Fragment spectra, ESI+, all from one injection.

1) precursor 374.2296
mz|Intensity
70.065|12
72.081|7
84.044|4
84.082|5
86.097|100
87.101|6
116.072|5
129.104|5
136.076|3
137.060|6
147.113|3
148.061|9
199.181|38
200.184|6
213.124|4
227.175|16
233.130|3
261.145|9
Tentatively Ile-Ile-Glu, CCC(C)C(N)C(=O)NC(C(=O)NC(CCC(=O)O)C(=O)O)C(C)CC or a related isomer (C17H31N3O6, [M+H]+). RT 1.5 min.
Peak formulas, by exact mass: 70.065 C4H8N+ | 72.081 C4H10N+ | 84.044 C4H6NO+ | 84.082 C5H10N+ | 86.097 C5H12N+ | 137.060 C8H9O2+ | 148.061 C5H10NO4+ | 199.181 C11H23N2O+ loss of C6H9NO5 | 213.124 C10H17N2O3+ loss of C7H15NO3 | 227.175 C12H23N2O2+ loss of C5H9NO4 | 261.145 C11H21N2O5+ loss of C6H11NO
Structure candidates for C17H31N3O6 [M+H]+, most likely first: Ile-Ile-Glu, CCC(C)C(N)C(=O)NC(C(=O)NC(CCC(=O)O)C(=O)O)C(C)CC 0.16 | Leu-Leu-Glu, CC(C)CC(N)C(=O)NC(CC(C)C)C(=O)NC(CCC(=O)O)C(=O)O 0.10 | Ile-Leu-Glu, CCC(C)C(N)C(=O)NC(CC(C)C)C(=O)NC(CCC(=O)O)C(=O)O 0.07 | Leu-Ile-Glu, CCC(C)C(NC(=O)C(N)CC(C)C)C(=O)NC(CCC(=O)O)C(=O)O 0.05 | something else 0.62

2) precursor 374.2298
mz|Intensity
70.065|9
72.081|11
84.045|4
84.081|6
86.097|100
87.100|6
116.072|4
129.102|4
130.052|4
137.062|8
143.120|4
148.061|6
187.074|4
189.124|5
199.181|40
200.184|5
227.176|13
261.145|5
Tentatively Ile-Ile-Glu, CCC(C)C(N)C(=O)NC(C(=O)NC(CCC(=O)O)C(=O)O)C(C)CC or a related isomer (C17H31N3O6, [M+H]+). RT 1.2 min.
Peak formulas, by exact mass: 70.065 C4H8N+ | 72.081 C4H10N+ | 84.081 C5H10N+ | 86.097 C5H12N+ | 129.102 C6H13N2O+ | 148.061 C5H10NO4+ | 189.124 C8H17N2O3+ loss of C9H15NO3 | 199.181 C11H23N2O+ loss of C6H9NO5 | 227.176 C12H23N2O2+ loss of C5H9NO4 | 261.145 C11H21N2O5+ loss of C6H11NO
Structure candidates for C17H31N3O6 [M+H]+, most likely first: Ile-Ile-Glu, CCC(C)C(N)C(=O)NC(C(=O)NC(CCC(=O)O)C(=O)O)C(C)CC 0.16 | Leu-Leu-Glu, CC(C)CC(N)C(=O)NC(CC(C)C)C(=O)NC(CCC(=O)O)C(=O)O 0.10 | Ile-Leu-Glu, CCC(C)C(N)C(=O)NC(CC(C)C)C(=O)NC(CCC(=O)O)C(=O)O 0.07 | Leu-Ile-Glu, CCC(C)C(NC(=O)C(N)CC(C)C)C(=O)NC(CCC(=O)O)C(=O)O 0.05 | something else 0.62

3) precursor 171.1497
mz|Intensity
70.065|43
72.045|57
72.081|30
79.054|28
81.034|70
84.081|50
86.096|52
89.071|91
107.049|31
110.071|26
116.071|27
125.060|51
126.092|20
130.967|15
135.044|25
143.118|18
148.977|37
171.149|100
C9H19N2O+; most likely C9H18N2O as [M+H]+. No structure assigned. A better scan would help confirm this. RT 1.2 min.
Peak formulas, by exact mass: 70.065 C4H8N+ loss of C5H11NO | 72.045 C3H6NO+ loss of C6H13N | 72.081 C4H10N+ loss of C5H9NO | 79.054 C6H7+ loss of C3H12N2O | 81.034 C5H5O+ loss of C4H14N2 | 84.081 C5H10N+ loss of C4H9NO | 86.096 C5H12N+ loss of C4H7NO | 89.071 C3H9N2O+ loss of C6H10 | 126.092 C7H12NO+ loss of C2H7N | 143.118 C7H15N2O+ loss of C2H4 | 171.149 C9H19N2O+ precursor

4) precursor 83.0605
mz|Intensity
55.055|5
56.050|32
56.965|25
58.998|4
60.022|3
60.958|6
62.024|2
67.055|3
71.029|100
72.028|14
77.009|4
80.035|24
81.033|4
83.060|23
Best ion formula, uncertain: C4H7N2+. The call may need more than this one scan. Much of the strong signal is not assigned to this ion. RT 1.3 min.

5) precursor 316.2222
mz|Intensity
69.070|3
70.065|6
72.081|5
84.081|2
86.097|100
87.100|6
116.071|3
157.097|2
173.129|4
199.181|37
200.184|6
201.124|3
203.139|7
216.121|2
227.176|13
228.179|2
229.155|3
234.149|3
C15H30N3O4+; most likely C15H29N3O4 as [M+H]+. No structure assigned. A better scan would help confirm this. RT 1.4 min.
Peak formulas, by exact mass: 70.065 C4H8N+ | 72.081 C4H10N+ | 86.097 C5H12N+ | 199.181 C11H23N2O+ loss of C4H7NO3 | 203.139 C9H19N2O3+ loss of C6H11NO | 227.176 C12H23N2O2+ loss of C3H7NO2

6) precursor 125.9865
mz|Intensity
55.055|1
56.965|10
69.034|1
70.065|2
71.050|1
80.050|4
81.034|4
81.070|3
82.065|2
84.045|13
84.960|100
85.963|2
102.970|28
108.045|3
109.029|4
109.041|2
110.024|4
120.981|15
Reads as calcium adduct ion (CaC3H4NO2+). RT 1.2 min.

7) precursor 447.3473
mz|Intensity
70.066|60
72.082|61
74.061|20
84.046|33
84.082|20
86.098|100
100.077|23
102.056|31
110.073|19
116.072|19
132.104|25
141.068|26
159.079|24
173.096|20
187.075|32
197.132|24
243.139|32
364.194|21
Small ions: 100.077 C5H10NO+, 86.098 C5H12N+, 74.061 C3H8NO+, 72.082 C4H10N+, 70.066 C4H8N+. Commonly read as 86.098 (leucine or isoleucine immonium), 70.066 (proline immonium), though other structures fit. RT 1.4 min.

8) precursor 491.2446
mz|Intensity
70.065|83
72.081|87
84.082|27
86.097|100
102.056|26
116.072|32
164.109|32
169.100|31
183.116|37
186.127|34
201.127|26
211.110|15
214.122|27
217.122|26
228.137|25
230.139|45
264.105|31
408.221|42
Small ions: 102.056 C4H8NO2+, 86.097 C5H12N+, 84.082 C5H10N+, 72.081 C4H10N+, 70.065 C4H8N+. Commonly read as 86.097 (leucine or isoleucine immonium), 84.082 (lysine or pipecolate immonium), 70.065 (proline immonium), though other structures fit. RT 1.4 min.

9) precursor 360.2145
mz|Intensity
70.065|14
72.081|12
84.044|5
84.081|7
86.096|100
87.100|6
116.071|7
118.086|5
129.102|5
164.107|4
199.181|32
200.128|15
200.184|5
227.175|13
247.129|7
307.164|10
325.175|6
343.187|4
Tentatively Leu-Leu-Asp, CC(C)CC(N)C(=O)NC(CC(C)C)C(=O)NC(CC(=O)O)C(=O)O or a related isomer (C16H29N3O6, [M+H]+). RT 1.6 min.
Peak formulas, by exact mass: 70.065 C4H8N+ | 72.081 C4H10N+ | 84.044 C4H6NO+ | 84.081 C5H10N+ | 86.096 C5H12N+ | 116.071 C5H10NO2+ | 118.086 C5H12NO2+ | 129.102 C6H13N2O+ | 164.107 C10H14NO+ loss of C6H16N2O5 | 199.181 C11H23N2O+ loss of C5H7NO5 | 200.128 C10H18NO3+ loss of C6H12N2O3 | 227.175 C12H23N2O2+ loss of C4H7NO4 | 247.129 C10H19N2O5+ loss of C6H11NO | 307.164 C16H23N2O4+ loss of 2 H2O + NH3 | 325.175 C16H25N2O5+ loss of H2O + NH3 | 343.187 C16H27N2O6+ loss of NH3
Structure candidates for C16H29N3O6 [M+H]+, most likely first: Leu-Leu-Asp, CC(C)CC(N)C(=O)NC(CC(C)C)C(=O)NC(CC(=O)O)C(=O)O 0.30 | Leu-Ile-Asp, CCC(C)C(NC(=O)C(N)CC(C)C)C(=O)NC(CC(=O)O)C(=O)O 0.07 | Ile-Leu-Asp, CCC(C)C(N)C(=O)NC(CC(C)C)C(=O)NC(CC(=O)O)C(=O)O 0.05 | Ile-Ile-Asp, CCC(C)C(N)C(=O)NC(C(=O)NC(CC(=O)O)C(=O)O)C(C)CC 0.05 | something else 0.53

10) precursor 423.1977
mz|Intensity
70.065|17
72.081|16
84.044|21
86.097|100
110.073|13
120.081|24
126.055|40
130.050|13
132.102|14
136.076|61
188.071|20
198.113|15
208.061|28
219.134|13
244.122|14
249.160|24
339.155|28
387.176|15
Best ion formula, uncertain: C17H31N2O10+. A better scan would help confirm this. RT 1.1 min.
Peak formulas, by exact mass: 70.065 C4H8N+ | 72.081 C4H10N+ | 84.044 C4H6NO+ | 86.097 C5H12N+ | 120.081 C8H10N+ | 126.055 C6H8NO2+ | 130.050 C5H8NO3+ | 132.102 C6H14NO2+ | 136.076 C8H10NO+ | 188.071 C11H10NO2+ | 198.113 C10H16NO3+ | 208.061 C10H10NO4+ | 219.134 C9H19N2O4+ | 244.122 C14H16N2O2+• | 249.160 C14H21N2O2+ loss of C3H10O8 | 339.155 C16H23N2O6+ loss of CH8O4 | 387.176 C17H27N2O8+ loss of 2 H2O

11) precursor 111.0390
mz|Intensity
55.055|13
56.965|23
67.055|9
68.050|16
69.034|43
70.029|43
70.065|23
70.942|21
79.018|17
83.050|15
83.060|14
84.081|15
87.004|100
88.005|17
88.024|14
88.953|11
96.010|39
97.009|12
No confident match or formula. RT 1.2 min.

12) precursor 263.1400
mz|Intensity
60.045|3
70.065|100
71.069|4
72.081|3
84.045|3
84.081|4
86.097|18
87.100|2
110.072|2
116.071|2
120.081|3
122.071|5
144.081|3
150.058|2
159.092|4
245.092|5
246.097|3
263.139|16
[M+H]+ of C14H18N2O3; probably Prolylyphenylalanine, O=C(O)C(Cc1ccccc1)NC(=O)C1CCCN1 or a near isomer. Likely class: Carboxylic acids and derivatives. RT 1.4 min.
Peak formulas, by exact mass: 70.065 C4H8N+ loss of C10H11NO3 | 86.097 C5H12N+ loss of C9H7NO3 | 263.139 C14H19N2O3+ precursor
Structure candidates for C14H18N2O3 [M+H]+, most likely first: Prolylyphenylalanine, O=C(O)C(Cc1ccccc1)NC(=O)C1CCCN1 0.79 | something else 0.21

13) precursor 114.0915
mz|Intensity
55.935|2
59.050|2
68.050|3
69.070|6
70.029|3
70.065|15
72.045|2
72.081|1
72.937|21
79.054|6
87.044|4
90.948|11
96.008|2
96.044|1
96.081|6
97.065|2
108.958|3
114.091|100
C6H12NO+; most likely C6H11NO as [M+H]+. No structure assigned. RT 1.4 min.
Peak formulas, by exact mass: 59.050 C3H7O+ loss of C3H5N | 68.050 C4H6N+ loss of C2H6O | 69.070 C5H9+ loss of CH3NO | 70.029 C3H4NO+ loss of C3H8 | 70.065 C4H8N+ loss of C2H4O | 72.045 C3H6NO+ loss of C3H6 | 72.081 C4H10N+ loss of C2H2O | 79.054 C6H7+ loss of H2O + NH3 | 96.081 C6H10N+ loss of H2O | 97.065 C6H9O+ loss of NH3 | 114.091 C6H12NO+ precursor
Structure candidates, most likely first: Aminocaproic acid, NCCCCCC(=O)O as [M+H-H2O]+ 0.07 | 2,4,5-trimethyl-2,5-dihydro-1,3-oxazole, CC1=NC(C)OC1C as [M+H]+ 0.04 | 2-[[(1E)-buta-1,3-dienyl]amino]ethanol, C=CC=CNCCO as [M+H]+ 0.03 | something else 0.86

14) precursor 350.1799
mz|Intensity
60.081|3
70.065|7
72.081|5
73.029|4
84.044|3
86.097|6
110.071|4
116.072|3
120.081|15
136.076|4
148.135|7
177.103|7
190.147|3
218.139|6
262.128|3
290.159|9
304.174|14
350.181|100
Best ion formula, uncertain: C15H28NO8+. RT 1.1 min.
Peak formulas, by exact mass: 60.081 C3H10N+ | 70.065 C4H8N+ | 72.081 C4H10N+ | 73.029 C3H5O2+ | 84.044 C4H6NO+ | 86.097 C5H12N+ | 120.081 C8H10N+ | 136.076 C8H10NO+ | 218.139 C10H20NO4+ loss of C5H8O4 | 262.128 C11H20NO6+ loss of C4H8O2 | 290.159 C13H24NO6+ loss of C2H4O2 | 304.174 C14H26NO6+ loss of CH2O2 | 350.181 C15H28NO8+ precursor

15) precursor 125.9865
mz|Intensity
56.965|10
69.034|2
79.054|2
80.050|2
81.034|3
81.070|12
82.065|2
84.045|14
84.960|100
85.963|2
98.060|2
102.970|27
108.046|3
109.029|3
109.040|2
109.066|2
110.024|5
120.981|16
Reads as calcium adduct ion (CaC3H4NO2+). RT 1.5 min.

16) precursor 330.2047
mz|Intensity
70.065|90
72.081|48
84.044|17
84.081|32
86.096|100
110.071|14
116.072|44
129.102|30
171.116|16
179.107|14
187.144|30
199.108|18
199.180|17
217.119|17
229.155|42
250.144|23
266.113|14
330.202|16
C15H28N3O5+; most likely C15H27N3O5 as [M+H]+. No structure assigned. RT 1.4 min.
Peak formulas, by exact mass: 70.065 C4H8N+ | 72.081 C4H10N+ | 84.044 C4H6NO+ | 84.081 C5H10N+ | 86.096 C5H12N+ | 110.071 C5H8N3+ | 129.102 C6H13N2O+ | 179.107 C11H15O2+ loss of C4H13N3O3 | 187.144 C9H19N2O2+ loss of C6H9NO3 | 199.108 C9H15N2O3+ loss of C6H13NO2 | 199.180 C11H23N2O+ loss of C4H5NO4 | 217.119 C9H17N2O4+ loss of C6H11NO | 229.155 C11H21N2O3+ loss of C4H7NO2 | 250.144 C14H20NO3+ loss of CH8N2O2 | 330.202 C15H28N3O5+ precursor

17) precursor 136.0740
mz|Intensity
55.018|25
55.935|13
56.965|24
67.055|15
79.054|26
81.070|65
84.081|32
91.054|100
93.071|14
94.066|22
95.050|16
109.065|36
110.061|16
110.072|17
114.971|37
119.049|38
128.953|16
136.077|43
Small ions: 94.066 C6H8N+, 91.054 C7H7+, 84.081 C5H10N+, 81.070 C6H9+, 79.054 C6H7+, 67.055 C5H7+, 55.018 C3H3O+. Commonly read as 91.054 (benzyl or tropylium), 84.081 (lysine or pipecolate immonium), though other structures fit. RT 1.2 min.

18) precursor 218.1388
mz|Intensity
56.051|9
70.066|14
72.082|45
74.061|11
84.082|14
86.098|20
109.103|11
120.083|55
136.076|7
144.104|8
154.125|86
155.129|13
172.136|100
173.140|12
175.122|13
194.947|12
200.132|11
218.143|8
Ion formula C10H20NO4+; adduct and structure open. A better scan would help confirm this. RT 1.4 min.

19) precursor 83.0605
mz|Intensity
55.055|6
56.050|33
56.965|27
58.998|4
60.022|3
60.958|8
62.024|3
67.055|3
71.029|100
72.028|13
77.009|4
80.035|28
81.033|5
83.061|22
Best ion formula, uncertain: C4H7N2+. The call may need more than this one scan. Much of the strong signal is not assigned to this ion. RT 1.1 min.

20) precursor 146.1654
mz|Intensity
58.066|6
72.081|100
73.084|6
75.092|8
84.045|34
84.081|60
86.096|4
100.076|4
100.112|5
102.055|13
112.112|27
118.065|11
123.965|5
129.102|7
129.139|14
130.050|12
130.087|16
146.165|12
[M+H]+ of C7H19N3: spermidine, NCCCCNCCCN. Much of the strong signal is not assigned to this ion. RT 1.4 min.

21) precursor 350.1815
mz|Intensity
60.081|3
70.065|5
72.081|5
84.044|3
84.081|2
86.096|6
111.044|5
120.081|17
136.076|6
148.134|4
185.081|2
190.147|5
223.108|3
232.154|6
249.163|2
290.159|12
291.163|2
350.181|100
Best ion formula, uncertain: C15H28NO8+. RT 1.3 min.
Peak formulas, by exact mass: 60.081 C3H10N+ | 70.065 C4H8N+ | 72.081 C4H10N+ | 84.044 C4H6NO+ | 84.081 C5H10N+ | 86.096 C5H12N+ | 111.044 C6H7O2+ | 120.081 C8H10N+ | 136.076 C8H10NO+ | 148.134 C7H18NO2+ | 185.081 C9H13O4+ loss of C6H15NO4 | 232.154 C11H22NO4+ loss of C4H6O4 | 290.159 C13H24NO6+ loss of C2H4O2 | 350.181 C15H28NO8+ precursor

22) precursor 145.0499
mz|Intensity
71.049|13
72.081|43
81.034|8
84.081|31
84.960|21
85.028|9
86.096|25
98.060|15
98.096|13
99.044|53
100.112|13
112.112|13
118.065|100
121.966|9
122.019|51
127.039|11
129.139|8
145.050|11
Neutral losses: H2O to 127.039, CH2O2 to 99.044, C2H2O3 to 71.049. Small ions: 85.028 C4H5O2+. RT 1.2 min.

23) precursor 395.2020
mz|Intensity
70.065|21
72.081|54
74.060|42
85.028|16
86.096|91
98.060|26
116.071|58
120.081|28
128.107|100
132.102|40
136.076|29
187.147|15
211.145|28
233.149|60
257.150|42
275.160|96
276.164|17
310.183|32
Best ion formula, uncertain: C16H31N2O9+. RT 1.4 min.
Peak formulas, by exact mass: 70.065 C4H8N+ | 72.081 C4H10N+ | 74.060 C3H8NO+ | 85.028 C4H5O2+ | 86.096 C5H12N+ | 98.060 C5H8NO+ | 116.071 C5H10NO2+ | 120.081 C8H10N+ | 128.107 C7H14NO+ | 132.102 C6H14NO2+ | 136.076 C8H10NO+ | 187.147 C14H19+ | 211.145 C11H19N2O2+ loss of C5H12O7 | 233.149 C10H21N2O4+ loss of C6H10O5 | 257.150 C12H21N2O4+ loss of C4H10O5 | 275.160 C12H23N2O5+ loss of C4H8O4

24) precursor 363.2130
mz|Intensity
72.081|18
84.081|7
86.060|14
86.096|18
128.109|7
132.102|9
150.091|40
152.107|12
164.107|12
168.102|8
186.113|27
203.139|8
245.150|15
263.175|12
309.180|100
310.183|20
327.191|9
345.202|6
C16H31N2O7+; most likely C16H30N2O7 as [M+H]+. No structure assigned. RT 1.3 min.
Peak formulas, by exact mass: 72.081 C4H10N+ | 84.081 C5H10N+ | 86.060 C4H8NO+ | 86.096 C5H12N+ | 132.102 C6H14NO2+ | 150.091 C9H12NO+ | 152.107 C9H14NO+ | 164.107 C10H14NO+ loss of C6H17NO6 | 168.102 C9H14NO2+ loss of C7H17NO5 | 186.113 C9H16NO3+ loss of C7H15NO4 | 203.139 C9H19N2O3+ loss of C7H12O4 | 245.150 C11H21N2O4+ loss of C5H10O3 | 263.175 C15H23N2O2+ loss of CH8O5 | 309.180 C16H25N2O4+ loss of 3 H2O | 327.191 C16H27N2O5+ loss of 2 H2O | 345.202 C16H29N2O6+ loss of H2O

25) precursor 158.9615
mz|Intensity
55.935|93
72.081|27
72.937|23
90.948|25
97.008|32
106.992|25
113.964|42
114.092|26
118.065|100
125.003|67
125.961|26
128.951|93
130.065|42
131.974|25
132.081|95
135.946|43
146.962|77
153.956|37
Reads as iron adduct ion (FeC3H5NO3+). RT 1.2 min.

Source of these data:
Organism: Mus musculus
Mass spectrometer: Q-Exactive
Preparation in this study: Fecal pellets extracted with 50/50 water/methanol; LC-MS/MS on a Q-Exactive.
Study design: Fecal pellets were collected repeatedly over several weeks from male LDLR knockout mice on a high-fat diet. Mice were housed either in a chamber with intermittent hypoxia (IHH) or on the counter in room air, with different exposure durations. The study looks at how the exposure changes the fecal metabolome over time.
Latitude and longitude as deposited: 32.84 N, 117.26 W
Time: collection 17
Treatment: room air control
Cage: 4
Material: feces
Setting: On counter
Extract: 50/50 water/methanol
Genotype: LDLR knockout
Dose: 8 weeks
Medium: high-fat diet
Project: Mouse Fecal Metabolites
Accession: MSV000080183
